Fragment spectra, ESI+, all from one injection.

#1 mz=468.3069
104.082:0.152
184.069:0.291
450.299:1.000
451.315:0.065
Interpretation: Best ion formula, uncertain: C22H47NO7P+. RT = 6.3 min

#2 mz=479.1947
117.010:0.717
127.015:0.629 C2H8O4P+
147.021:0.507 C5H8O3P+
179.047:0.372 C6H12O4P+
209.057:0.260 C7H14O5P+
227.068:0.145
243.018:0.291 C6H13O6P2+
273.029:1.000 C7H15O7P2+
323.177:0.143 C18H28O3P+
353.188:0.218 C19H30O4P+
Interpretation: C21H37O8P2+; most likely C21H36O8P2 as [M+H]+. No structure assigned. Confidence 0.81. RT = 6.5 min.
Candidates for C21H36O8P2 [M+H]+, with the chance of each: COP(=O)(OC)OCC1(CO)COP(Oc2ccc(C(C)(C)C)cc2C(C)(C)C)OC1 (in silico) (13%) | not listed (87%)

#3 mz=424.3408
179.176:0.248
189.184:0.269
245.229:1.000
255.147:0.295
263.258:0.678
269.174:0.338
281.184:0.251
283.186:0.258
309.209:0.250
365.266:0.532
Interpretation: Best ion formula, uncertain: C25H46NO4+. RT = 6.5 min

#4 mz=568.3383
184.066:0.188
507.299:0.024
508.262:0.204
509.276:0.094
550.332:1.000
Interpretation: Best ion formula, uncertain: C30H51NO7P+. A better scan would help confirm this. RT = 6.6 min

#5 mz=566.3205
104.107:0.392 C5H14NO+
146.982:0.051 C2H5NaO4P+
507.248:1.000 C25H41NaO7P+
566.322:0.102 C28H50NNaO7P+ precursor
Interpretation: Probably LPC 20:4, C28H50NO7P, as [M+Na]+. Confidence 0.89. RT = 6.6 min

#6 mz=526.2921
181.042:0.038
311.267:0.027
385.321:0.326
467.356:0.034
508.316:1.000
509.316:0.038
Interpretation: Best ion formula, uncertain: C30H36N7O2+. A better scan would help confirm this. Some main peaks are unassigned, so the spectrum may be mixed. RT = 6.7 min

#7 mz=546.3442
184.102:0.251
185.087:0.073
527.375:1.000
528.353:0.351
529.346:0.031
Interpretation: Best ion formula, uncertain: C28H51NO7P+. The selected precursor is its M+2 isotope peak. RT = 6.7 min

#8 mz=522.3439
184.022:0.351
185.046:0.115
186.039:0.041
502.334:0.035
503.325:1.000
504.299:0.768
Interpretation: Best ion formula, uncertain: C26H51NO7P+. The selected precursor is its M+2 isotope peak. RT = 6.8 min

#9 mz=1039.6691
104.107:0.608 C5H14NO+
125.000:0.025
184.073:1.000 C5H15NO4P+
185.077:0.032
258.110:0.032
337.274:0.025
502.329:0.182
503.333:0.037
520.340:0.977
521.342:0.205
Interpretation: Best ion formula, uncertain: C52H101N2O14P2+. Confidence 0.84. RT = 6.8 min

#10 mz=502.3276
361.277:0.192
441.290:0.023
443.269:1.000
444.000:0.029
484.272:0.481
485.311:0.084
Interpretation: Best ion formula, uncertain: C26H49NO6P+. A better scan would help confirm this. RT = 6.8 min

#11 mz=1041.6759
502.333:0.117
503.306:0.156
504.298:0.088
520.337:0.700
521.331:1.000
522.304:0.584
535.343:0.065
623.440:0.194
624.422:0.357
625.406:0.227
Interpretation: Best ion formula, uncertain: C52H101N2O14P2+. The selected precursor is its M+2 isotope peak. RT = 6.9 min

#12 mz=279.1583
95.085:0.067 C7H11+
109.101:0.034
137.131:0.026
149.023:1.000 C8H5O3+
184.073:0.050
240.100:0.035
Interpretation: [M+H]+ of C16H22O4; a weak lead is Dibutyl phthalate, CCCCOC(=O)c1ccccc1C(=O)OCCCC or something close to it. Class: Benzene and substituted derivatives. Confidence 0.52. RT = 6.9 min.
Candidates for C16H22O4 [M+H]+, with the chance of each: Dibutyl phthalate, CCCCOC(=O)c1ccccc1C(=O)OCCCC (52%) | Diisobutyl phthalate, CC(C)COC(=O)c1ccccc1C(=O)OCC(C)C (7%) | MEHP, CCCCC(CC)COC(=O)c1ccccc1C(=O)O (5%) | not listed (36%)

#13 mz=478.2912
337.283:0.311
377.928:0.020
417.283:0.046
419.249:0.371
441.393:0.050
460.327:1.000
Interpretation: The ion is C23H45NO7P+. A better scan would help confirm this. Some main peaks are unassigned, so the spectrum may be mixed. RT = 7.1 min

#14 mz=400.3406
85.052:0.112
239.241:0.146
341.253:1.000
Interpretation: Best ion formula, uncertain: C23H46NO4+. RT = 7.2 min

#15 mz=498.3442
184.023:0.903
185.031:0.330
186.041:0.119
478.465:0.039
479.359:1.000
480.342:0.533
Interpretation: Best ion formula, uncertain: C24H51NO7P+. The selected precursor is its M+2 isotope peak. RT = 7.2 min

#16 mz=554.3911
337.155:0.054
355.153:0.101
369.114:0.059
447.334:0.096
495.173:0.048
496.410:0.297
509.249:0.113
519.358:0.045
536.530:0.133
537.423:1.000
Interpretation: Best ion formula, uncertain: C26H57N3O7P+. A better scan would help confirm this. Some main peaks are unassigned, so the spectrum may be mixed. RT = 7.3 min

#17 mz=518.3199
104.107:0.075 C5H14NO+
146.982:0.940 C2H5NaO4P+
313.273:0.645 C19H37O3+
335.255:0.033
459.247:1.000 C21H41NaO7P+
518.321:0.200 C24H50NNaO7P+ precursor
Interpretation: A weak lead: LPC 16:0, C24H50NO7P, [M+Na]+. Confidence 0.64. RT = 7.3 min

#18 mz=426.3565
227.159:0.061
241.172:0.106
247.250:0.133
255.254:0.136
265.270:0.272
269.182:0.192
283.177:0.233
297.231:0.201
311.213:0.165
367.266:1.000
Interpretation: Best ion formula, uncertain: C25H48NO4+. A better scan would help confirm this. RT = 7.4 min

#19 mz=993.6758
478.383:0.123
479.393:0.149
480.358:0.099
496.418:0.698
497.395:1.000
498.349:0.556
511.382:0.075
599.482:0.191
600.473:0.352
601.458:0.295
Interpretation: Best ion formula, uncertain: C48H101N2O14P2+. The selected precursor is its M+2 isotope peak. Confidence 0.84. RT = 7.5 min

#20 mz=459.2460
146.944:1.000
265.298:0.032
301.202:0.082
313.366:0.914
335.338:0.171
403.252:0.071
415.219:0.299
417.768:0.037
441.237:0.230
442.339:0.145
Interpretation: Best ion formula, uncertain: C21H41NaO7P+. A better scan would help confirm this. RT = 7.6 min

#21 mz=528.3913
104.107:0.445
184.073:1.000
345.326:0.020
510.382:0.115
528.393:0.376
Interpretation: Precursor loses H2O to 510.382. By mass alone: 104.107 C5H14NO+. RT = 7.6 min

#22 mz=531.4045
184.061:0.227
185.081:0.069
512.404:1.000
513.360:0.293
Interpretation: Best ion formula, uncertain: C33H55O5+. A better scan would help confirm this. Some main peaks are unassigned, so the spectrum may be mixed. RT = 7.6 min

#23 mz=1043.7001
104.107:0.521 C5H14NO+
184.073:0.838 C5H15NO4P+
258.110:0.028
339.289:0.022
504.344:0.179
522.355:1.000
523.357:0.073
Interpretation: The ion is C52H105N2O14P2+. Confidence 0.99. RT = 7.7 min

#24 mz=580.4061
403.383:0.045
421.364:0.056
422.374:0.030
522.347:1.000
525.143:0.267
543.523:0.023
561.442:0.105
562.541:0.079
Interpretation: Best ion formula, uncertain: C28H59N3O7P+. A better scan would help confirm this. RT = 7.7 min

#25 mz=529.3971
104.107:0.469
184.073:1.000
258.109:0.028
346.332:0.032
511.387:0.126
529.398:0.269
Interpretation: Precursor loses H2O to 511.387. Tentative formulas, best first: C32H53N2O4+ 0.83. If right, neutral C32H52N2O4, [M+H]+. If C32H53N2O4+: main product ions: 511.387 C32H51N2O3+, 104.107 C5H14NO+. RT = 7.8 min

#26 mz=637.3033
337.024:0.073 C11H15O8P2+
393.086:0.169 C15H23O8P2+
469.117:0.046 C21H27O8P2+
525.180:0.391 C25H35O8P2+
581.242:1.000 C29H43O8P2+
582.248:0.039
637.305:0.130 C33H51O8P2+ precursor
Interpretation: Best ion formula, uncertain: C33H51O8P2+. Another ion of the same compound would help confirm this. Confidence 0.70. RT = 7.8 min

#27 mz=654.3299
184.073:0.223 C5H15NO4P+
263.148:0.045
393.084:0.099
447.677:0.046
525.182:0.220
581.242:1.000 C29H43O8P2+
614.451:0.046
619.086:0.044
637.306:0.331 C33H51O8P2+
654.334:0.057 C33H54NO8P2+ precursor
Interpretation: Best ion formula, uncertain: C33H54NO8P2+. Confidence 0.58. RT = 7.8 min

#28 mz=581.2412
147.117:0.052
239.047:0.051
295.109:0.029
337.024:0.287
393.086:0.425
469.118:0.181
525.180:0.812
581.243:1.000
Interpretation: Precursor loses C4H8 to 525.180. By mass alone: 147.117 C11H15+. Tentative formulas, best first: C29H43O8P2+ 0.12. RT = 7.9 min

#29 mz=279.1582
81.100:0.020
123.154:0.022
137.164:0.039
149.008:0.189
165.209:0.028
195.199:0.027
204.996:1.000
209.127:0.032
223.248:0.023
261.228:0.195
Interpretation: The ion is C16H23O4+. A better scan would help confirm this. Some main peaks are unassigned, so the spectrum may be mixed. RT = 8.0 min

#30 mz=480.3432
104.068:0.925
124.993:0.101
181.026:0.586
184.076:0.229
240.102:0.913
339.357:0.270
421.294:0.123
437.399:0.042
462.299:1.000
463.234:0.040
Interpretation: Best ion formula, uncertain: C24H51NO6P+. RT = 8.1 min

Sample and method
Organism: Homo sapiens
Instrument: LTQ Velos ETD
This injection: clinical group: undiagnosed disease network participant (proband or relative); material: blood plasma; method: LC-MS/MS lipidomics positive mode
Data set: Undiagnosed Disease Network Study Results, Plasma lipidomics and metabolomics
